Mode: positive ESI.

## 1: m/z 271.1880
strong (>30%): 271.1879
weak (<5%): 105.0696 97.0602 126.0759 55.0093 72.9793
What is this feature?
The ion is C13H28NaO4+. This ion alone may not settle the call. RT = 4.3 min

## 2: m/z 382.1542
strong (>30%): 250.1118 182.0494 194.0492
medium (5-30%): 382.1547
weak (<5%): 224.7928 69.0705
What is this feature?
Likely CSc1nc(NCC=C(C)C)c2ncn(C3OC(CO)C(O)C3O)c2n1 (C16H23N5O4S, [M+H]+). Likely class: Purine nucleosides. RT = 4.0 min.
Peaks: 382.1547 precursor | 250.1118 C11H16N5S+
Structure candidates for C16H23N5O4S [M+H]+, most likely first: 78% CSc1nc(NCC=C(C)C)c2ncn(C3OC(CO)C(O)C3O)c2n1 | 22% none of these

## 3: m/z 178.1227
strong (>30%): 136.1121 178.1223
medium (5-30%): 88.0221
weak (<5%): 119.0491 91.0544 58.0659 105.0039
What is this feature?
C11H16NO+; most likely C11H15NO as [M+H]+. No structure assigned. RT = 3.8 min.
Peaks: 178.1223 precursor | 136.1121 C9H14N+

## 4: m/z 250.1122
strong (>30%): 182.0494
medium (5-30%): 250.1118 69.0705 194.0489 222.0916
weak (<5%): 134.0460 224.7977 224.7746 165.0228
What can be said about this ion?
Tentatively N-(3-methylbut-2-enyl)-2-methylsulfanyl-7H-purin-6-amine, CSc1nc(NCC=C(C)C)c2[nH]cnc2n1 (C11H15N5S, [M+H]+). RT = 3.9 min.
Peaks: 250.1118 precursor | 194.0489 C7H8N5S+ | 182.0494 C6H8N5S+ | 69.0705 C5H9+
Structure candidates for C11H15N5S [M+H]+, most likely first: 61% N-(3-methylbut-2-enyl)-2-methylsulfanyl-7H-purin-6-amine, CSc1nc(NCC=C(C)C)c2[nH]cnc2n1 | 39% none of these

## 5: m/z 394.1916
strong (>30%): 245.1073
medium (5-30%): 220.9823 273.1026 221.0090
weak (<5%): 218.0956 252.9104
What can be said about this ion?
Tentative composition C26H24N3O+. RT = 4.3 min.
Peaks: 273.1026 C18H13N2O+ | 245.1073 C17H13N2+

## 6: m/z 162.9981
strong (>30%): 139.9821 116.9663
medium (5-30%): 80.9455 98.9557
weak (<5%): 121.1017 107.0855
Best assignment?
Likely inorganic or metal-containing ion. RT = 4.2 min

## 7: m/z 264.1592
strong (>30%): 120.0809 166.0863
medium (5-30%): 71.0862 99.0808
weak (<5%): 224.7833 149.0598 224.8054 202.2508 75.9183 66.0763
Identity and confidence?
[M+H]+ of C15H21NO3; a weak lead is 2-(4-methylpentanoylamino)-3-phenylpropanoic acid, CC(C)CCC(=O)NC(Cc1ccccc1)C(=O)O or something close to it. Likely class: Carboxylic acids and derivatives. RT = 4.3 min.
Peaks: 166.0863 C9H12NO2+ | 120.0809 C8H10N+ | 99.0808 C6H11O+ | 71.0862 C5H11+
Structure candidates for C15H21NO3 [M+H]+, most likely first: 10% Phe-C6:0, CCCCCC(=O)NC(Cc1ccccc1)C(=O)O | 7% 2-(4-methylpentanoylamino)-3-phenylpropanoic acid, CC(C)CCC(=O)NC(Cc1ccccc1)C(=O)O | 83% none of these

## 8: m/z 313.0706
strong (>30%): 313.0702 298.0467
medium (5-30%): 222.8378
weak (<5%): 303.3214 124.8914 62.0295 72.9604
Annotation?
C17H13O6+; most likely C17H12O6 as [M+H]+. No structure assigned. RT = 4.0 min.
Peaks: 313.0702 precursor | 298.0467 C16H10O6+•
Structure candidates for C17H14O7 [M+H-H2O]+, most likely first: 15% malvidin, COc1cc(-c2[o+]c3cc(O)cc(O)c3cc2O)cc(OC)c1[O-] | 85% none of these

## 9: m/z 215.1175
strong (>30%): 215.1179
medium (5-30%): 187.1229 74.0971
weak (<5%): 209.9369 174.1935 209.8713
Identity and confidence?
C13H15N2O+; most likely C13H14N2O as [M+H]+. No structure assigned. RT = 4.0 min.
Peaks: 215.1179 precursor | 187.1229 C12H15N2+

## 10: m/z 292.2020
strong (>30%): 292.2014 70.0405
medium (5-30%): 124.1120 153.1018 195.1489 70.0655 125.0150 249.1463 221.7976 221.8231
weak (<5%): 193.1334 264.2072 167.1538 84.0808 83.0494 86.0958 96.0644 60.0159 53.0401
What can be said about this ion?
Losses from the precursor: CO to 264.2072. Low-mass fragments fit 124.1120 C8H14N+, 84.0808 C5H10N+, 83.0494 C5H7O+, 70.0655 C4H8N+, 70.0405 C2H4N3+. Possible markers: 70.0655 (proline immonium). RT = 3.8 min

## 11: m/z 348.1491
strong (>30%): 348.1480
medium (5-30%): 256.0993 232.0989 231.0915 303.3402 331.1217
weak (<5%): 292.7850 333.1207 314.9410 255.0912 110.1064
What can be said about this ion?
Tentative composition C24H18N3+. A better scan would help confirm this. RT = 3.9 min.
Peaks: 348.1480 precursor | 256.0993 C18H12N2+• | 255.0912 C18H11N2+ | 232.0989 C16H12N2+• | 231.0915 C16H11N2+

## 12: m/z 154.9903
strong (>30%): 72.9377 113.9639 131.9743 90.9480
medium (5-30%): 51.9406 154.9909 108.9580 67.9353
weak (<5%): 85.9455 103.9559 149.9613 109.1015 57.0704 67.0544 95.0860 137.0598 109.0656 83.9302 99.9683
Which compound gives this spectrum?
Likely inorganic or metal-containing ion. RT = 4.1 min

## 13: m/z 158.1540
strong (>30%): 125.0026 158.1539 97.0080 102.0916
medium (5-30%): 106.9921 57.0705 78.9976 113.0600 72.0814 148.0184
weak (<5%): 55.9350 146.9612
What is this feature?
C9H20NO+; most likely C9H19NO as [M+H]+. No structure assigned. RT = 4.3 min

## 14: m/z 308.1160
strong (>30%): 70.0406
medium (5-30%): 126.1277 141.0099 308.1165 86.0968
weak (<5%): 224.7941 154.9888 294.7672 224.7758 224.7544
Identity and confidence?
C15H19ClN3O2+; most likely C15H18ClN3O2 as [M+H]+. No structure assigned. RT = 4.1 min.
Peaks: 308.1165 precursor | 141.0099 C7H6ClO+ | 126.1277 C8H16N+ | 86.0968 C5H12N+

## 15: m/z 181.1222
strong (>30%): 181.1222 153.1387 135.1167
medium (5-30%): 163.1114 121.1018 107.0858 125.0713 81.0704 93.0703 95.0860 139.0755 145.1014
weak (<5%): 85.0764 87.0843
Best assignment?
Tentatively Dihydroactinidiolide, CC1(C)CCCC2(C)OC(=O)C=C12 (C11H16O2, [M+H]+). Likely class: Benzofurans. RT = 4.2 min.
Peaks: 181.1222 precursor | 163.1114 C11H15O+ | 145.1014 C11H13+ | 139.0755 C8H11O2+ | 135.1167 C10H15+ | 121.1018 C9H13+ | 107.0858 C8H11+ | 95.0860 C7H11+ | 93.0703 C7H9+ | 81.0704 C6H9+
Structure candidates for C11H16O2 [M+H]+, most likely first: 58% Dihydroactinidiolide, CC1(C)CCCC2(C)OC(=O)C=C12 | 3% 2-(3,3-dimethyl-2-bicyclo[2.2.1]heptanylidene)acetic acid, CC1(C)C(=CC(=O)O)C2CCC1C2 | 39% none of these

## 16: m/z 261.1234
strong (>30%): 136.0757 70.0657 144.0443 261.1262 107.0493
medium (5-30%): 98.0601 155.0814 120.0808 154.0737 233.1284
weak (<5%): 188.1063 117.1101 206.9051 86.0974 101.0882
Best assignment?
[M+H]+ of C14H16N2O3; probably cyclo(tyrosyl-prolyl), O=C1NC(Cc2ccc(O)cc2)C(=O)N2CCCC12 or a near isomer. Likely class: Carboxylic acids and derivatives. RT = 4.2 min.
Peaks: 261.1262 precursor | 233.1284 C13H17N2O2+ | 188.1063 C12H14NO+ | 155.0814 C7H11N2O2+ | 144.0443 C9H6NO+ | 136.0757 C8H10NO+ | 120.0808 C8H10N+ | 107.0493 C7H7O+ | 98.0601 C5H8NO+ | 86.0974 C5H12N+ | 70.0657 C4H8N+
Structure candidates for C14H16N2O3 [M+H]+, most likely first: 84% cyclo(tyrosyl-prolyl), O=C1NC(Cc2ccc(O)cc2)C(=O)N2CCCC12 | 11% O=C1NC2CCCN(C2=O)C1Cc1ccc(O)cc1 | 5% none of these

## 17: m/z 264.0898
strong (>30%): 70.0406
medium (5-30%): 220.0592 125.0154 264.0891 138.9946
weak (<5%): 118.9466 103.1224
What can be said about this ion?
Tentative composition C13H15ClN3O+. RT = 4.0 min.
Peaks: 264.0891 precursor | 138.9946 C7H4ClO+ | 125.0154 C7H6Cl+

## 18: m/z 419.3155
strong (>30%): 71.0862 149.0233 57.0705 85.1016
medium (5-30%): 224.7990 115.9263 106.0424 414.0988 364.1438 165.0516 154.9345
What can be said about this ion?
C26H43O4+; most likely C26H42O4 as [M+H]+. No structure assigned. Likely class: Benzene and substituted derivatives. RT = 4.0 min.
Peaks: 149.0233 C8H5O3+ | 85.1016 C6H13+ | 71.0862 C5H11+ | 57.0705 C4H9+
Structure candidates for C26H42O4 [M+H]+, most likely first: 30% Diisononyl phthalate, CC(C)CCCCCCOC(=O)c1ccccc1C(=O)OCCCCCCC(C)C | 5% Bis(3,5,5-trimethylhexyl) phthalate, CC(CCOC(=O)c1ccccc1C(=O)OCCC(C)CC(C)(C)C)CC(C)(C)C | 3% bis(2,4-dimethylheptyl) benzene-1,2-dicarboxylate, CCCC(C)CC(C)COC(=O)c1ccccc1C(=O)OCC(C)CC(C)CCC | 62% none of these

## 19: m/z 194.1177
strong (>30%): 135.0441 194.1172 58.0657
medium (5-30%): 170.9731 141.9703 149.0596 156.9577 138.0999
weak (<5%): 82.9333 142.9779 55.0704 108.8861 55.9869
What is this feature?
The ion is C11H16NO2+. A better scan would help confirm this. RT = 4.0 min.
Peaks: 194.1172 precursor | 149.0596 C9H9O2+ | 135.0441 C8H7O2+ | 58.0657 C3H8N+

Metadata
Organism or sample type: Escherichia coli
MS platform: Q Exactive HF
Preparation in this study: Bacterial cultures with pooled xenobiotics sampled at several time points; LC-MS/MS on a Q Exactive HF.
Time: time point 6
Method: Q Exactive HF
Data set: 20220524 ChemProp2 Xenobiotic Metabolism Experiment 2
